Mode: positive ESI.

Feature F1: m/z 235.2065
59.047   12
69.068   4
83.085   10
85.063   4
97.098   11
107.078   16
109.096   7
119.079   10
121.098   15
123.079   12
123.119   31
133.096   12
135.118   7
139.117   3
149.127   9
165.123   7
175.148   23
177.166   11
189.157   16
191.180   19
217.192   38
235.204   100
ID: Ion formula probably C16H27O+. RT 27.9 min.

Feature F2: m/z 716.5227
57.069   8 "C4H9+"
67.054   91 "C5H7+"
68.960   18
69.071   100 "C5H9+"
71.086   8 "C5H11+"
81.069   43 "C6H9+"
83.082   16
93.070   11 "C7H9+"
95.085   10 "C7H11+"
97.096   8
101.094   8
109.098   17
121.099   17
125.093   11
135.113   21
141.085   9
243.138   21 "C16H19O2+"
256.252   7
289.177   13 "C18H25O3+"
575.489   7
590.302   6
698.909   7
ID: Ion C39H75NO8P+, likely [M+NH4]+ of C39H71O8P; structure open. Likely class: Glycerophospholipids. RT 28.0 min.

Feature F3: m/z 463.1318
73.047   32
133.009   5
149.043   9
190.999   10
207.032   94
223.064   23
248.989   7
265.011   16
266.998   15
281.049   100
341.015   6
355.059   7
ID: Reads as siloxane background ion. RT 28.0 min.

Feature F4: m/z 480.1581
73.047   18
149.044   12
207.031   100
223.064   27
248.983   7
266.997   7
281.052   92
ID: Reads as siloxane background ion. RT 28.0 min.

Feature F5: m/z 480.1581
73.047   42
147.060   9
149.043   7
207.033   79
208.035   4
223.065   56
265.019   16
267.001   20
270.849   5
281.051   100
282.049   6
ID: Reads as siloxane background ion. RT 28.1 min.

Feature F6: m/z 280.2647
55.052   39
57.067   72
67.054   44 "C5H7+"
69.069   100 "C5H9+"
71.084   25
79.066   14
81.067   58
83.049   14 "C5H7O+"
83.086   43 "C6H11+"
93.067   25
95.082   48
107.089   23
109.101   56 "C8H13+"
111.080   53 "C7H11O+"
141.130   36
149.132   14 "C11H17+"
163.149   15 "C12H19+"
167.146   15
179.180   28 "C13H23+"
245.227   28 "C18H29+ loss of H2O + NH3"
258.195   14
263.235   44 "C18H31O+ loss of NH3"
ID: Composition C18H34NO+; not identified further. A better scan would help confirm this. RT 28.1 min.

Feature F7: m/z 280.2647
55.053   32 "C4H7+"
57.070   27 "C4H9+"
67.054   37 "C5H7+"
69.070   100 "C5H9+"
71.086   10 "C5H11+"
72.047   12
77.035   11
81.069   30 "C6H9+"
83.083   29
95.088   33
97.101   24 "C7H13+"
100.074   23
105.065   22
107.085   41 "C8H11+"
109.059   7
109.101   34 "C8H13+"
114.092   13 "C6H12NO+"
121.094   8
128.105   24
133.102   20 "C10H13+"
154.126   32
161.132   16
ID: Tentatively the lipid FA 18:2 amide (C18H33NO, [M+H]+). RT 28.2 min.

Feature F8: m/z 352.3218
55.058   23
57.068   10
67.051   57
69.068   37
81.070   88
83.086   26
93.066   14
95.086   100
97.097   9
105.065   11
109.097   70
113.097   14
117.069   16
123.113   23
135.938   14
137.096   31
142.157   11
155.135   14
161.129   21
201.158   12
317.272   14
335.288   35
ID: Ion formula probably C22H42NO2+. Some main peaks are unassigned, so the spectrum may be mixed. RT 28.2 min.

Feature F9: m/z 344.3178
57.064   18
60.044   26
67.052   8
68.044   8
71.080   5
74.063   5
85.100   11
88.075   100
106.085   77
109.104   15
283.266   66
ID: [M+H]+ of C20H41NO3; probably N,N-bis(2-hydroxyethyl)hexadecanamide, CCCCCCCCCCCCCCCC(=O)N(CCO)CCO or a near isomer. RT 28.3 min.

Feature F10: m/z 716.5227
55.017   18 "C3H3O+"
55.055   51 "C4H7+"
57.071   15 "C4H9+"
67.052   50
69.069   100 "C5H9+"
79.053   19 "C6H7+"
81.068   79
83.083   66
89.059   28
93.070   50 "C7H9+"
95.080   19
97.101   59 "C7H13+"
107.085   28 "C8H11+"
109.096   24
111.081   22 "C7H11O+"
135.119   33
149.132   27 "C11H17+"
151.147   20 "C11H19+"
177.168   22
191.175   27
237.222   17 "C16H29O+"
575.519   34
ID: Ion formula probably C39H75NO8P+. Likely class: Glycerophospholipids. RT 28.3 min.

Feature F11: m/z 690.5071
67.055   13 "C5H7+"
69.070   69 "C5H9+"
71.086   33 "C5H11+"
81.074   27
83.085   18 "C6H11+"
85.063   12
85.101   51 "C6H13+"
95.086   100 "C7H11+"
99.079   12
107.085   11 "C8H11+"
107.946   11
109.105   18
111.124   13
113.130   35
121.097   34
123.118   15 "C9H15+"
135.116   18 "C10H15+"
237.216   14
239.238   22 "C16H31O+"
280.258   10
282.270   16
549.474   28
ID: Probably PE 32:1, C37H72NO8P, as [M+H]+. RT 28.4 min.

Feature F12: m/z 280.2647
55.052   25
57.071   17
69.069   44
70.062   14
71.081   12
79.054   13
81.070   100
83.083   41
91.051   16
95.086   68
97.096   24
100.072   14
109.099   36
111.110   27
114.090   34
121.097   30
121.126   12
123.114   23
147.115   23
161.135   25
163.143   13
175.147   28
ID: Composition C18H34NO+; not identified further. A better scan would help confirm this. Some main peaks are unassigned, so the spectrum may be mixed. RT 28.4 min.

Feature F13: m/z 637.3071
57.071   100 "C4H9+"
83.049   6 "C5H7O+"
91.051   8
119.081   11
147.115   43
147.175   5
159.081   21 "C11H11O+"
163.009   9
233.981   5
307.016   6
337.026   79
393.088   51 "C15H23O8P2+"
469.113   16 "C21H27O8P2+"
525.178   55 "C25H35O8P2+"
526.791   4
581.230   9
ID: Ion formula probably C33H51O8P2+. A better scan would help confirm this. RT 28.5 min.
Possible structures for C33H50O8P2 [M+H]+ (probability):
- CC(C)(C)c1ccc(OP2(=O)OCC3(CO2)COP(=O)(Oc2ccc(C(C)(C)C)cc2C(C)(C)C)OC3)c(C(C)(C)C)c1: 22%
- other: 78%

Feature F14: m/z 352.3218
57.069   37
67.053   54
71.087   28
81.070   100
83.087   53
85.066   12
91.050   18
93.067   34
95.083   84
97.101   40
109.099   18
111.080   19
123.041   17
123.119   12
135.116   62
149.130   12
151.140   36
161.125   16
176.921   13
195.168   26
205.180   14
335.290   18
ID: Ion formula probably C22H42NO2+. Some main peaks are unassigned, so the spectrum may be mixed. RT 28.5 min.

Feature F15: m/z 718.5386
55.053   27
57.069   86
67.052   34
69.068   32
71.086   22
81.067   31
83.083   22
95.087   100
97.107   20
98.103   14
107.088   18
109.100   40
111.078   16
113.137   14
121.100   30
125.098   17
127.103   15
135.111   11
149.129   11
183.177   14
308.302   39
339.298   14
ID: Composition C39H77NO8P+; not identified further. Some main peaks are unassigned, so the spectrum may be mixed. RT 28.5 min.

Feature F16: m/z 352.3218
55.053   23 "C4H7+"
57.069   24 "C4H9+"
67.054   33 "C5H7+"
69.070   12 "C5H9+"
77.037   10
79.052   8
81.069   100 "C6H9+"
83.085   14 "C6H11+"
95.086   42 "C7H11+"
97.062   12
97.096   8
109.098   29
120.059   7
121.100   12 "C9H13+"
123.082   5
123.117   6 "C9H15+"
145.099   6 "C11H13+"
149.017   11
149.090   5
149.126   10
159.120   6
181.125   5
ID: Ion formula probably C22H42NO2+. RT 28.5 min.

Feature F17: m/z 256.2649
55.052   4
57.070   20 "C4H9+"
71.048   10 "C4H7O+"
71.087   10
81.071   2 "C6H9+"
83.082   7
88.076   20 "C4H10NO+"
97.102   2 "C7H13+"
102.091   24 "C5H12NO+"
128.106   3 "C7H14NO+"
146.080   1
172.169   4 "C10H22NO+ loss of C6H12"
256.264   100 "C16H34NO+ precursor"
ID: [M+H]+ of C16H33NO; probably Palmitamide, CCCCCCCCCCCCCCCC(N)=O or a near isomer. Likely class: Fatty Acyls. RT 28.5 min.
Possible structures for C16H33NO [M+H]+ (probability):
- Palmitamide, CCCCCCCCCCCCCCCC(N)=O: 84%
- other: 16%

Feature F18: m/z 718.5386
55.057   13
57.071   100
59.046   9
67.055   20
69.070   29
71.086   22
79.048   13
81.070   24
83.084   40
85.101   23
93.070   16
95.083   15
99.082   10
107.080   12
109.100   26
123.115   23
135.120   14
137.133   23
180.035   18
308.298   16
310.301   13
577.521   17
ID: Composition C39H77NO8P+; not identified further. RT 28.5 min.

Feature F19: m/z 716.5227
55.055   68 "C4H7+"
57.039   11
57.065   59
67.056   48
69.069   100 "C5H9+"
71.079   8
81.070   45 "C6H9+"
83.087   50 "C6H11+"
87.039   17
95.086   51 "C7H11+"
107.089   12
109.097   51
121.099   79
123.084   8
123.125   8
133.106   11
137.131   8 "C10H17+"
149.139   9
219.205   8
225.170   9
265.243   8
311.265   10
ID: Ion C39H75NO8P+, likely [M+NH4]+ of C39H71O8P; structure open. Likely class: Glycerophospholipids. RT 28.7 min.

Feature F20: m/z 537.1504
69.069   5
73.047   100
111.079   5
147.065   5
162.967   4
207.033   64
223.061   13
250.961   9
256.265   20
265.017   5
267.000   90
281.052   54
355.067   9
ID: Reads as siloxane background ion. RT 28.7 min.

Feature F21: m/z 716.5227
55.053   16 "C4H7+"
57.069   4 "C4H9+"
67.054   15 "C5H7+"
69.070   100 "C5H9+"
81.073   22
83.081   27
93.070   34 "C7H9+"
95.085   11 "C7H11+"
97.098   44
107.082   11
109.102   38 "C8H13+"
111.072   9
111.111   10
121.102   6 "C9H13+"
123.109   9
137.131   5 "C10H17+"
149.131   15 "C11H17+"
165.162   7 "C12H21+"
177.163   13 "C13H21+"
191.096   5
219.206   17
280.263   32 "C18H34NO+"
ID: Ion formula probably C39H75NO8P+. Likely class: Glycerophospholipids. RT 28.7 min.

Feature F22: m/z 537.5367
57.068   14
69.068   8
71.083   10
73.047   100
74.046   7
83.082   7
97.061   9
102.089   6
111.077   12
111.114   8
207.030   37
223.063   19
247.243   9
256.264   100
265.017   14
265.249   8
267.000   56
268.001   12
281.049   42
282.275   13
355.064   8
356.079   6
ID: Ion formula probably C34H69N2O2+. RT 28.8 min.

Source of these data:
Sample origin: Vibrio cholerae
MS platform: 6530A Q-TOF LC/MS
This injection: strain: O1 El Tor A1552 smooth variant; medium: Lysogeny Broth
Title: Vibrio cholerae in planktonic and biofilm growth modes exposed to Ag nanoparticles
